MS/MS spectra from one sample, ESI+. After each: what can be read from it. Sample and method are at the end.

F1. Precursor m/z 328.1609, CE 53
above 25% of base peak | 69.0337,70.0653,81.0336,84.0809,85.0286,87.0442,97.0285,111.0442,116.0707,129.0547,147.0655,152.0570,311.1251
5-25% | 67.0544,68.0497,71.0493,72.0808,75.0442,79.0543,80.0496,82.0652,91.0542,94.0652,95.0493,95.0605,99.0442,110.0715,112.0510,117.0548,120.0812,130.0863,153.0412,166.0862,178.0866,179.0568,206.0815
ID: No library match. Formula candidates: C12H26NO9+ (score 0.72, explains 86%). Under C12H26NO9+: assigned ions: 178.0866 C10H12NO2+, 166.0862 C9H12NO2+, 147.0655 C6H11O4+, 129.0547 C6H9O3+, 117.0548 C5H9O3+, 111.0442 C6H7O2+, 99.0442 C5H7O2+, 97.0285 C5H5O2+, 95.0493 C6H7O+, 91.0542 C7H7+, 87.0442 C4H7O2+, 85.0286 C4H5O2+, 81.0336 C5H5O+, 79.0543 C6H7+, 75.0442 C3H7O2+, 71.0493 C4H7O+, 69.0337 C4H5O+, 67.0544 C5H7+. The spectrum may be mixed. RT 618 s.

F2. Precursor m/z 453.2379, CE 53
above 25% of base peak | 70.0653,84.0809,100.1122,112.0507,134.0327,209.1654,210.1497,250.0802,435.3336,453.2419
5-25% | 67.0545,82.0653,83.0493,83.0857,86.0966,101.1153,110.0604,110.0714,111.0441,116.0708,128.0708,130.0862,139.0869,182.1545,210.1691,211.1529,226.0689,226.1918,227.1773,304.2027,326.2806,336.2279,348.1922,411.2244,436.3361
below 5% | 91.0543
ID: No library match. Formula: undetermined. Low-mass fragments fit 139.0869 C7H11N2O+, 130.0862 C6H12NO2+, 128.0708 C6H10NO2+, 116.0708 C5H10NO2+, 112.0507 C4H6N3O+, 111.0441 C6H7O2+, 110.0714 C5H8N3+, 110.0604 C6H8NO+, 100.1122 C6H14N+, 86.0966 C5H12N+, 84.0809 C5H10N+, 83.0857 C6H11+, 83.0493 C5H7O+, 82.0653 C5H8N+, 70.0653 C4H8N+, 67.0545 C5H7+. Possible markers: 84.0809 (lysine or pipecolate immonium), 70.0653 (proline immonium). The spectrum may be mixed. RT 618 s.

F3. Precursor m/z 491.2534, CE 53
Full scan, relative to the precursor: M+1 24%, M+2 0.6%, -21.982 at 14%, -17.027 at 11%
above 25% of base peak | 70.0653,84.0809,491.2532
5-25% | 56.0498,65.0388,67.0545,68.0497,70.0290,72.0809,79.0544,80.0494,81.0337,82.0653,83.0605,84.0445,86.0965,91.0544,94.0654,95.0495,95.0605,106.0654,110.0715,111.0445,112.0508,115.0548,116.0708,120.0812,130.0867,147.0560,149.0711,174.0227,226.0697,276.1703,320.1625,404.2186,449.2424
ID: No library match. Formula: undetermined. Mass differences fit C2H2O to 449.2424. Low-mass fragments fit 130.0867 C6H12NO2+, 120.0812 C8H10N+, 116.0708 C5H10NO2+, 115.0548 C9H7+, 112.0508 C4H6N3O+, 111.0445 C6H7O2+, 110.0715 C5H8N3+, 106.0654 C7H8N+, 95.0605 C5H7N2+, 95.0495 C6H7O+, 94.0654 C6H8N+, 91.0544 C7H7+, 86.0965 C5H12N+, 84.0809 C5H10N+, 84.0445 C4H6NO+, 83.0605 C4H7N2+, 82.0653 C5H8N+, 81.0337 C5H5O+, 80.0494 C5H6N+, 79.0544 C6H7+, 72.0809 C4H10N+, 70.0653 C4H8N+, 70.0290 C3H4NO+, 68.0497 C4H6N+, 67.0545 C5H7+, 65.0388 C5H5+, 56.0498 C3H6N+. Possible markers: 110.0715 (histidine immonium), 91.0544 (benzyl or tropylium), 86.0965 (leucine or isoleucine immonium). RT 619 s.

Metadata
Organism listed for the study: Mus musculus
Acquired on: Thermo Q Exactive Orbitrap
Run details: material: Feces; chromatography: HILIC; Merck SeQuant ZIC-pHILIC (150 x 2.1mm,5um)
Data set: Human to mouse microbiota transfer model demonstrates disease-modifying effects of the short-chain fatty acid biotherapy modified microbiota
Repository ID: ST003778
